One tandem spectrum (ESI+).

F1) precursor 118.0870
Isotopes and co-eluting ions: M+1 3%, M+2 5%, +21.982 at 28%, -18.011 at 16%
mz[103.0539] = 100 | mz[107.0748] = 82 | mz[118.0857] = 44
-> Best ion formula, uncertain: C5H12NO2+. This scan alone may not settle the call. Much of the strong signal is not assigned to this ion. Observed at 68 s. Collision energy 15.

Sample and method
Instrument: Waters SYNAPT G2-S
